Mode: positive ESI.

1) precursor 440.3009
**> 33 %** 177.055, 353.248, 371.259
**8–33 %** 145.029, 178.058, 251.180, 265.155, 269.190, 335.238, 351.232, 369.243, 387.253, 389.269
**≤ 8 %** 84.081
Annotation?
Composition C24H42NO6+; not identified further. This scan alone may not settle the call. tR 3.3 min.

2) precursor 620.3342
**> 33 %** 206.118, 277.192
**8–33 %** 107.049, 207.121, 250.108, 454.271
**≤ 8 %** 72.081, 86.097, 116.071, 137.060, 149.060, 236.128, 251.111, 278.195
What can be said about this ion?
Best ion formula, uncertain: C35H46N3O7+. This scan alone may not settle the call. tR 3.3 min.
Peak assignments: m/z 72.081 C4H10N+ | m/z 86.097 C5H12N+ | m/z 107.049 C7H7O+ | m/z 116.071 C5H10NO2+ | m/z 137.060 C8H9O2+ | m/z 149.060 C9H9O2+ | m/z 206.118 C12H16NO2+ | m/z 236.128 C13H18NO3+ | m/z 250.108 C13H16NO4+ | m/z 277.192 C16H25N2O2+ | m/z 454.271 C26H36N3O4+

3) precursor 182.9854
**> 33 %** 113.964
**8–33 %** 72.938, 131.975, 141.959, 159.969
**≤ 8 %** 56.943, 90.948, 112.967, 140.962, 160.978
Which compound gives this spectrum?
Reads as inorganic or metal-containing ion. tR 3.3 min.

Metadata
Sample origin: Mus musculus
MS platform: Q Exactive
Material: feces
Method: C18 positive mode DDA Q Exactive
Title: Maternal Infant Mouse Antibiotics
MassIVE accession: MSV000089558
